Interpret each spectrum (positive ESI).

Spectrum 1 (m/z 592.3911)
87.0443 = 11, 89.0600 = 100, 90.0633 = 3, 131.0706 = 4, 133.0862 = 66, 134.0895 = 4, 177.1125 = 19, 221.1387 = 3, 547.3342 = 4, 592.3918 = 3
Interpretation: Likely formula C26H54O13 ([M+NH4]+, ion C26H58NO13+). Likely class: Organooxygen compounds. Observed at 125 s.
Ranked candidates for C26H54O13 [M+NH4]+: CCOCCOCCOCCOCCOCCOCCOCCOCCOCCOCCOCCOCCO, p=43% | OCCOCCOCCOCCOCCOCCCCOCCOCCOCCOCCOCCOCCO, p=5% | not listed, p=52%
Fragment ions: 592.3918 C26H58NO13+ (precursor) | 547.3342 C24H51O13+ | 177.1125 C8H17O4+ | 133.0862 C6H13O3+ | 89.0600 C4H9O2+ | 87.0443 C4H7O2+

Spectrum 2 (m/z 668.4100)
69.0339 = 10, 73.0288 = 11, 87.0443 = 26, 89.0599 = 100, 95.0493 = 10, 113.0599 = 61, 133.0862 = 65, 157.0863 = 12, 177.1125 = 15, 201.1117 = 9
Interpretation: By mass alone: 89.0599 C4H9O2+, 87.0443 C4H7O2+, 73.0288 C3H5O2+. Possible markers: 89.0599 (polyethylene glycol unit). Formula candidates: C32H63NO11P+ (score 0.08, explains 94%). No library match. Observed at 121 s.

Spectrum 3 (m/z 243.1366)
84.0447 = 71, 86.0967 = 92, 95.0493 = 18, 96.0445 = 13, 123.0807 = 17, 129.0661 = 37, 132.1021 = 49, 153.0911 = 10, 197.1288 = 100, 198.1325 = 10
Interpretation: By mass alone: 86.0967 C5H12N+. Possible markers: 86.0967 (leucine or isoleucine immonium). No formula scored well. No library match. Observed at 106 s.

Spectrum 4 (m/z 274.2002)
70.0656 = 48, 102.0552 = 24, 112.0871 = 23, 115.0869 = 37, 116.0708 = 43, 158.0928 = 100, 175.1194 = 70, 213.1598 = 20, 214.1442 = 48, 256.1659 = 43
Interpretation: The ion is C14H28NO4+. A better scan would help confirm this. Observed at 103 s.
Fragment ions: 214.1442 C11H20NO3+

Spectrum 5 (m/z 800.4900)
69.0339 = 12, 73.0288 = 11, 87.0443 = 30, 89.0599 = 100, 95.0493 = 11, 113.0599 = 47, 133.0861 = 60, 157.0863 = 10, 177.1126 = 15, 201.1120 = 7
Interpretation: By mass alone: 89.0599 C4H9O2+, 87.0443 C4H7O2+, 73.0288 C3H5O2+. Possible markers: 89.0599 (polyethylene glycol unit). No formula scored well. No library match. Observed at 128 s.

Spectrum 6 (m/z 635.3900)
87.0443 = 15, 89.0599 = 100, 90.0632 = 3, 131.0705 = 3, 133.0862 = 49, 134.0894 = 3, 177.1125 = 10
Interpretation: Likely HO-PEG14-OH, OCCOCCOCCOCCOCCOCCOCCOCCOCCOCCOCCOCCOCCOCCO (C28H58O15, [M+H]+). Observed at 131 s.
Ranked candidates for C28H58O15 [M+H]+: HO-PEG14-OH, OCCOCCOCCOCCOCCOCCOCCOCCOCCOCCOCCOCCOCCOCCO, p=83% | not listed, p=17%
Fragment ions: 177.1125 C8H17O4+ (*CCOCCOCCOCCO) | 133.0862 C6H13O3+ (*CCOCCOCCO) | 89.0599 C4H9O2+ (*CCOCCO) | 87.0443 C4H7O2+

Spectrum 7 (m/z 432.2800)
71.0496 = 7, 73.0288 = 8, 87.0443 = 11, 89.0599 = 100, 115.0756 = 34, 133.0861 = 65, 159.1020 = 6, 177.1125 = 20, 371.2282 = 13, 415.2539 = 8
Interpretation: Likely Nonaethylene glycol, OCCOCCOCCOCCOCCOCCOCCOCCOCCO (C18H38O10, [M+NH4]+). Likely class: Organooxygen compounds. Observed at 111 s.
Ranked candidates for C18H38O10 [M+NH4]+: Nonaethylene glycol, OCCOCCOCCOCCOCCOCCOCCOCCOCCO, p=85% | not listed, p=15%
Fragment ions: 415.2539 C18H39O10+ | 371.2282 C16H35O9+ (*OCCOCCOCCOCCOCCOCCOCCOCCO) | 177.1125 C8H17O4+ (*CCOCCOCCOCCO) | 159.1020 C8H15O3+ | 133.0861 C6H13O3+ (*CCOCCOCCO) | 115.0756 C6H11O2+ | 89.0599 C4H9O2+ (*CCOCCO) | 87.0443 C4H7O2+ | 73.0288 C3H5O2+ | 71.0496 C4H7O+

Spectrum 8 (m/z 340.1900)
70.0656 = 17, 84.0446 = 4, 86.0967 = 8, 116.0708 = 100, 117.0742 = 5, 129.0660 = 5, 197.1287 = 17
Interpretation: [M+H]+ of C16H25N3O5; a weak lead is CCC(C)C(NC(=O)C1CCC(=O)N1)C(=O)N1CCCC1C(=O)O or something close to it. Observed at 120 s.
Ranked candidates for C16H25N3O5 [M+H]+: CCC(C)C(NC(=O)C1CCC(=O)N1)C(=O)N1CCCC1C(=O)O, p=60% | CC(C)CC(NC(=O)C1CCC(=O)N1)C(=O)N1CCCC1C(=O)O, p=11% | not listed, p=29%
Fragment ions: 197.1287 C10H17N2O2+ | 129.0660 C5H9N2O2+ | 116.0708 C5H10NO2+ | 86.0967 C5H12N+ | 70.0656 C4H8N+

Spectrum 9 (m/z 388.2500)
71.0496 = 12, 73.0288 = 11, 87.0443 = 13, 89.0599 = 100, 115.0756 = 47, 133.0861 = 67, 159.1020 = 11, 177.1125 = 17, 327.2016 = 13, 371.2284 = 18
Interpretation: By mass alone: 89.0599 C4H9O2+, 87.0443 C4H7O2+, 73.0288 C3H5O2+. Possible markers: 89.0599 (polyethylene glycol unit). Formula candidates: C20H38NO4S+ (score 0.18, explains 76%). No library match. Observed at 106 s.

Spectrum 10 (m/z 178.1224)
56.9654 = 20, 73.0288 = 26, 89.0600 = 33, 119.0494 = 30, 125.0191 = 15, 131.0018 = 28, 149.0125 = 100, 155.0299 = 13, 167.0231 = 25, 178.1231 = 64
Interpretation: Likely formula C11H15NO ([M+H]+, ion C11H16NO+). Much of the strong signal is not assigned to this ion. Observed at 103 s.

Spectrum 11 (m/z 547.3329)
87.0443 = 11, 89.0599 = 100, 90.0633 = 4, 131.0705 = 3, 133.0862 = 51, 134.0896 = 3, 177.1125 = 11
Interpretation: Likely dodecaethylene glycol, OCCOCCOCCOCCOCCOCCOCCOCCOCCOCCOCCOCCO (C24H50O13, [M+H]+). Likely class: Organooxygen compounds. Observed at 125 s.
Ranked candidates for C24H50O13 [M+H]+: dodecaethylene glycol, OCCOCCOCCOCCOCCOCCOCCOCCOCCOCCOCCOCCO, p=84% | not listed, p=16%
Fragment ions: 177.1125 C8H17O4+ (*CCOCCOCCOCCO) | 133.0862 C6H13O3+ (*CCOCCOCCO) | 89.0599 C4H9O2+ (*CCOCCO) | 87.0443 C4H7O2+

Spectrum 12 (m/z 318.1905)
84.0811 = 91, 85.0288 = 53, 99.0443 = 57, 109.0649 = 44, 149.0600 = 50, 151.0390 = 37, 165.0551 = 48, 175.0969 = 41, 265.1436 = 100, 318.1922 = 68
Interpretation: The ion is C15H28NO6+. A better scan would help confirm this. Observed at 109 s.
Fragment ions: 318.1922 C15H28NO6+ (precursor) | 265.1436 C15H21O4+ | 175.0969 C8H15O4+ | 165.0551 C9H9O3+ | 151.0390 C8H7O3+ | 149.0600 C9H9O2+ | 109.0649 C7H9O+ | 99.0443 C5H7O2+ | 85.0288 C4H5O2+

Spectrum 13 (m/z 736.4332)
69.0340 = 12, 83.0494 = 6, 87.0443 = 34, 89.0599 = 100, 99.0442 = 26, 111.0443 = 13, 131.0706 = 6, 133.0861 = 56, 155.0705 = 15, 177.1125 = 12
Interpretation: Likely formula C32H62O17 ([M+NH4]+, ion C32H66NO17+). Observed at 132 s.
Ranked candidates for C32H62O17 [M+NH4]+: OCCOCCOCCOCCOCCOCCOCCOC1COC2C(OCCOCCOCCOCCOCCOCCO)COC12 (in silico), p=12% | not listed, p=88%
Fragment ions: 177.1125 C8H17O4+ | 155.0705 C8H11O3+ | 133.0861 C6H13O3+ | 131.0706 C6H11O3+ | 111.0443 C6H7O2+ | 99.0442 C5H7O2+ | 89.0599 C4H9O2+ | 87.0443 C4H7O2+ | 83.0494 C5H7O+ | 69.0340 C4H5O+

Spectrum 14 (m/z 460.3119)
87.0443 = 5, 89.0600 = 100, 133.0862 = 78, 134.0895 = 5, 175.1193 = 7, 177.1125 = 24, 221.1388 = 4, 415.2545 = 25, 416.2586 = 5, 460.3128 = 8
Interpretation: Tentatively PEG-10EO, CCOCCOCCOCCOCCOCCOCCOCCOCCOCCO (C20H42O10, [M+NH4]+). Likely class: Organooxygen compounds. Observed at 114 s.
Ranked candidates for C20H42O10 [M+NH4]+: PEG-10EO, CCOCCOCCOCCOCCOCCOCCOCCOCCOCCO, p=55% | not listed, p=45%
Fragment ions: 460.3128 C20H46NO10+ (precursor) | 415.2545 C18H39O10+ | 221.1388 C10H21O5+ | 177.1125 C8H17O4+ | 133.0862 C6H13O3+ | 89.0600 C4H9O2+ | 87.0443 C4H7O2+

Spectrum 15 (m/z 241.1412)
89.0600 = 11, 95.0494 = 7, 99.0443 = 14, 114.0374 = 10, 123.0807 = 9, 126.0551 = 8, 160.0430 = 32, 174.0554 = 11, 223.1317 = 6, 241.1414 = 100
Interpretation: Neutral losses: H2O to 223.1317. By mass alone: 89.0600 C4H9O2+. Possible markers: 89.0600 (polyethylene glycol unit). No formula scored well. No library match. Observed at 108 s.

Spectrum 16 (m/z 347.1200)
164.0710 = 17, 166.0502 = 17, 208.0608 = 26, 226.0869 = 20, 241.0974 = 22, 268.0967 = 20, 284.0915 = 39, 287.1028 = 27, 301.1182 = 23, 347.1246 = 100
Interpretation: Formula candidates: C15H20N2NaO6+ (score 0.11, explains 91%). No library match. Observed at 110 s.

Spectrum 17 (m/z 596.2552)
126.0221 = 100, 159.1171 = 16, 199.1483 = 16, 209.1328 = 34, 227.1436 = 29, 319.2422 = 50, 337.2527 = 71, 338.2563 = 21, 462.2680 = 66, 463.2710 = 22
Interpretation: [M+H]+ of C26H45NO10S2; a weak lead is 3-Sulfocholyltaurine, CC(CCC(=O)NCCS(=O)(=O)O)C1CCC2C3C(O)CC4CC(OS(=O)(=O)O)CCC4(C)C3CC(O)C12C or something close to it. Likely class: Steroids and steroid derivatives. Observed at 116 s.
Ranked candidates for C26H45NO10S2 [M+H]+: 3-Sulfocholyltaurine, CC(CCC(=O)NCCS(=O)(=O)O)C1CCC2C3C(O)CC4CC(OS(=O)(=O)O)CCC4(C)C3CC(O)C12C, p=40% | CC(CCC(=O)NCCS(=O)(=O)O)C1CCC2C3C(OS(=O)(=O)O)CC4CC(O)CCC4(C)C3CC(O)C12C, p=13% | CC(CCC(=O)NCCS(=O)(=O)O)C1CCC2C3C(OS(=O)(=O)O)C(O)C4CC(O)CCC4(C)C3CCC12C, p=6% | not listed, p=41%
Fragment ions: 337.2527 C24H33O+ | 319.2422 C24H31+ | 227.1436 C16H19O+ | 209.1328 C16H17+ | 199.1483 C15H19+ | 159.1171 C12H15+ | 126.0221 C2H8NO3S+

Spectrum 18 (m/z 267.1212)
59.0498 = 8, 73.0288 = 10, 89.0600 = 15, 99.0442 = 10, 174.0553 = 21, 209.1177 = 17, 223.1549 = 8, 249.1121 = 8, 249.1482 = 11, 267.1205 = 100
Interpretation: Neutral losses: H2O to 249.1121. By mass alone: 89.0600 C4H9O2+, 73.0288 C3H5O2+, 59.0498 C3H7O+. Possible markers: 89.0600 (polyethylene glycol unit). No formula scored well. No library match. Observed at 108 s.

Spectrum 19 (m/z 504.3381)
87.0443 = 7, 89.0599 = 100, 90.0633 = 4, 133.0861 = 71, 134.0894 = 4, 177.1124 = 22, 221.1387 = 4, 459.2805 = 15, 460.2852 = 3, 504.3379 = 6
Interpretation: Tentatively CCOCCOCCOCCOCCOCCOCCOCCOCCOCCOCCO (C22H46O11, [M+NH4]+). Likely class: Organooxygen compounds. Observed at 118 s.
Ranked candidates for C22H46O11 [M+NH4]+: CCOCCOCCOCCOCCOCCOCCOCCOCCOCCOCCO, p=64% | OCCOCCOCCOCCOCCCCOCCOCCOCCOCCOCCO, p=3% | not listed, p=33%
Fragment ions: 504.3379 C22H50NO11+ (precursor) | 459.2805 C20H43O11+ | 221.1387 C10H21O5+ | 177.1124 C8H17O4+ | 133.0861 C6H13O3+ | 89.0599 C4H9O2+ | 87.0443 C4H7O2+

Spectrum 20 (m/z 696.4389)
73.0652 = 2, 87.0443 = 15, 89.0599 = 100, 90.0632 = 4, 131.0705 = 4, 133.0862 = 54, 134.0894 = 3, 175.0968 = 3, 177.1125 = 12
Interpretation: Likely HO-PEG15-OH, OCCOCCOCCOCCOCCOCCOCCOCCOCCOCCOCCOCCOCCOCCOCCO (C30H62O16, [M+NH4]+). Likely class: Organooxygen compounds. Observed at 132 s.
Ranked candidates for C30H62O16 [M+NH4]+: HO-PEG15-OH, OCCOCCOCCOCCOCCOCCOCCOCCOCCOCCOCCOCCOCCOCCOCCO, p=89% | not listed, p=11%
Fragment ions: 177.1125 C8H17O4+ (*CCOCCOCCOCCO) | 133.0862 C6H13O3+ (*CCOCCOCCO) | 131.0705 C6H11O3+ | 89.0599 C4H9O2+ (*CCOCCO) | 87.0443 C4H7O2+

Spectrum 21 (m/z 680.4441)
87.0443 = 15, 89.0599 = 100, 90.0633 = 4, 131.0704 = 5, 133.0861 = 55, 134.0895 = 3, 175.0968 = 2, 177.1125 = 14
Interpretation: Likely formula C30H62O15 ([M+NH4]+, ion C30H66NO15+). Observed at 131 s.
Ranked candidates for C30H62O15 [M+NH4]+: CCOCCOCCOCCOCCOCCOCCOCCOCCOCCOCCOCCOCCOCCOCCO, p=43% | OCCOCCOCCOCCOCCOCCOCCCCOCCOCCOCCOCCOCCOCCOCCO, p=17% | not listed, p=40%
Fragment ions: 177.1125 C8H17O4+ | 133.0861 C6H13O3+ | 131.0704 C6H11O3+ | 89.0599 C4H9O2+ | 87.0443 C4H7O2+

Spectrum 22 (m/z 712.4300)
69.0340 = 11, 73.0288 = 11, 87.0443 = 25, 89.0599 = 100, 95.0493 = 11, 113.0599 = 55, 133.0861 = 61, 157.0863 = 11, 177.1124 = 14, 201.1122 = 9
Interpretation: By mass alone: 89.0599 C4H9O2+, 87.0443 C4H7O2+, 73.0288 C3H5O2+. Possible markers: 89.0599 (polyethylene glycol unit). Formula candidates: C37H62NO12+ (score 0.11, explains 94%). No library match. Observed at 123 s.

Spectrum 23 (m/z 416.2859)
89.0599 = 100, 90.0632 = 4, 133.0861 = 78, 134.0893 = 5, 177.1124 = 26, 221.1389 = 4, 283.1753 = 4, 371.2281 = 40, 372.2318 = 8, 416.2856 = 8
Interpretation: Likely formula C18H38O9 ([M+NH4]+, ion C18H42NO9+). Observed at 109 s.
Ranked candidates for C18H38O9 [M+NH4]+: 3,6,9,12,15,18,21,24-octaoxahexacosan-1-ol, CCOCCOCCOCCOCCOCCOCCOCCOCCO, p=41% | not listed, p=59%
Fragment ions: 416.2856 C18H42NO9+ (precursor) | 371.2281 C16H35O9+ | 177.1124 C8H17O4+ | 133.0861 C6H13O3+ | 89.0599 C4H9O2+

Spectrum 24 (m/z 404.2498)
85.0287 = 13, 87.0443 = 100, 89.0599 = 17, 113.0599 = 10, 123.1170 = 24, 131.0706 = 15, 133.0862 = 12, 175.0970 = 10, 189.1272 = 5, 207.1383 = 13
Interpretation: Tentative composition C16H38NO10+. Another ion of the same compound would help confirm this. Observed at 107 s.
Fragment ions: 207.1383 C13H19O2+ | 189.1272 C13H17O+ | 175.0970 C8H15O4+ | 133.0862 C6H13O3+ | 131.0706 C6H11O3+ | 123.1170 C9H15+ | 113.0599 C6H9O2+ | 89.0599 C4H9O2+ | 87.0443 C4H7O2+ | 85.0287 C4H5O2+

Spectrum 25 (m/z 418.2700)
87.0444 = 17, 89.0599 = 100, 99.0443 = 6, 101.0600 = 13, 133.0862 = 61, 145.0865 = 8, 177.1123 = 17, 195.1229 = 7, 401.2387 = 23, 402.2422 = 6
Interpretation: By mass alone: 89.0599 C4H9O2+, 87.0444 C4H7O2+. Possible markers: 89.0599 (polyethylene glycol unit). No formula scored well. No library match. Observed at 107 s.

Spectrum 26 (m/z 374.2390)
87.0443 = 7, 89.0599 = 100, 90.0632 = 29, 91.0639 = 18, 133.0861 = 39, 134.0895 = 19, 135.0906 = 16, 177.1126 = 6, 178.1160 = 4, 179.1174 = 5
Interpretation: Likely formula C15H32O9 ([M+NH4]+, ion C15H36NO9+). A better scan would help confirm this. Observed at 108 s.
Ranked candidates for C15H32O9 [M+NH4]+: 1,3-bis[2-[2-(2-hydroxyethoxy)ethoxy]ethoxy]propan-2-ol, OCCOCCOCCOCC(O)COCCOCCOCCO, p=7% | OCCOCCOCCOCCOCC(O)COCCOCCO (in silico), p=4% | not listed, p=89%
Fragment ions: 177.1126 C8H17O4+ | 133.0861 C6H13O3+ | 89.0599 C4H9O2+ | 87.0443 C4H7O2+

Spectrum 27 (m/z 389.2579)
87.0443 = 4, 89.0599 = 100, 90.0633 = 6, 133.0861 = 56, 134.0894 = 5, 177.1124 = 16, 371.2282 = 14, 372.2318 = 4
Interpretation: Likely Octaethylene glycol, OCCOCCOCCOCCOCCOCCOCCOCCO (C16H34O9, [M+NH4]+). Likely class: Organooxygen compounds. The selected precursor is its M+1 isotope peak. Observed at 109 s.

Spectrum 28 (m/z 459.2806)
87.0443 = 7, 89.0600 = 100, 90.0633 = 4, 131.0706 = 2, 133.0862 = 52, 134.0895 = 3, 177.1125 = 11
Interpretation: Likely decaethylene glycol, OCCOCCOCCOCCOCCOCCOCCOCCOCCOCCO (C20H42O11, [M+H]+). Likely class: Organooxygen compounds. Observed at 118 s.
Ranked candidates for C20H42O11 [M+H]+: decaethylene glycol, OCCOCCOCCOCCOCCOCCOCCOCCOCCOCCO, p=78% | not listed, p=22%
Fragment ions: 177.1125 C8H17O4+ (*CCOCCOCCOCCO) | 133.0862 C6H13O3+ (*CCOCCOCCO) | 89.0600 C4H9O2+ (*CCOCCO) | 87.0443 C4H7O2+

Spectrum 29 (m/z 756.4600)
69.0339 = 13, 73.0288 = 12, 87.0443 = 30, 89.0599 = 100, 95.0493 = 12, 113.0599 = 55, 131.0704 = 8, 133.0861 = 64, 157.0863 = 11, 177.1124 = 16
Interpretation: By mass alone: 89.0599 C4H9O2+, 87.0443 C4H7O2+, 73.0288 C3H5O2+. Possible markers: 89.0599 (polyethylene glycol unit). No formula scored well. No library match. Observed at 125 s.

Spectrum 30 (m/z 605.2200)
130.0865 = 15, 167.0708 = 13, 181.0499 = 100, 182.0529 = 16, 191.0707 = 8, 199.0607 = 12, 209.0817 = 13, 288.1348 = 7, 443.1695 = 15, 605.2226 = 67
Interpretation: [M+Na]+ of C28H38O13; a weak lead is Lyoniresinol 9'-glucoside, COc1cc(C2c3c(cc(OC)c(O)c3OC)CC(CO)C2COC2OC(CO)C(O)C(O)C2O)cc(OC)c1O or something close to it. A better scan would help confirm this. Observed at 112 s.
Ranked candidates for C28H38O13 [M+Na]+: Lyoniresinol 9'-glucoside, COc1cc(C2c3c(cc(OC)c(O)c3OC)CC(CO)C2COC2OC(CO)C(O)C(O)C2O)cc(OC)c1O, p=20% | COc1cc(CC2COC(c3cc(OC)c(O)c(OC)c3)C2COC2OC(CO)C(O)C(O)C2O)cc(OC)c1O, p=8% | Lyoniresinol 9-glucoside, COc1cc(C2c3c(cc(OC)c(O)c3OC)CC(COC3OC(CO)C(O)C(O)C3O)C2CO)cc(OC)c1O, p=3% | not listed, p=69%
Fragment ions: 605.2226 C28H38NaO13+ (precursor) | 443.1695 C22H28NaO8+ | 209.0817 C11H13O4+ | 199.0607 C9H11O5+ | 191.0707 C11H11O3+ | 181.0499 C9H9O4+ | 167.0708 C9H11O3+

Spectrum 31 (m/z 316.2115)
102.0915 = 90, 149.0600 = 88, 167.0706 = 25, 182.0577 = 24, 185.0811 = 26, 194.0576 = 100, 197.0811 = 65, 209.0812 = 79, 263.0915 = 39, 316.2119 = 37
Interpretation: The ion is C16H30NO5+. A better scan would help confirm this. Much of the strong signal is not assigned to this ion. Observed at 102 s.

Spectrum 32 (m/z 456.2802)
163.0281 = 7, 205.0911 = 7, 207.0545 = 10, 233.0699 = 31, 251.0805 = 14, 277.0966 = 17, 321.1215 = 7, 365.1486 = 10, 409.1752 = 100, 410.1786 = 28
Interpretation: The ion is C20H42NO10+. Another ion of the same compound would help confirm this. Much of the strong signal is not assigned to this ion. Observed at 109 s.

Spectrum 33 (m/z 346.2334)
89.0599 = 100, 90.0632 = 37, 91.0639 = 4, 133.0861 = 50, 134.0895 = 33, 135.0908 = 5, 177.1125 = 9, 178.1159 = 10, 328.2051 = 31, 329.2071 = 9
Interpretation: Tentatively heptaethylene glycol, OCCOCCOCCOCCOCCOCCOCCO (C14H30O8, [M+NH4]+). The selected precursor is its M+2 isotope peak. Observed at 104 s.

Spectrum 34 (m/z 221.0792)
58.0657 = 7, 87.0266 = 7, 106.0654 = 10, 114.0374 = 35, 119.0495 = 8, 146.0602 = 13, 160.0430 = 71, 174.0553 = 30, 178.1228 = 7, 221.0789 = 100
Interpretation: Tentative composition C10H14NaO4+. A better scan would help confirm this. Much of the strong signal is not assigned to this ion. Observed at 107 s.

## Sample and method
Species: Homo sapiens
Instrument: Q Exactive
This injection: extract: ethanol-water (9:1); method: C18 reverse phase, positive ESI, Q Exactive; time: day 1; material: feces
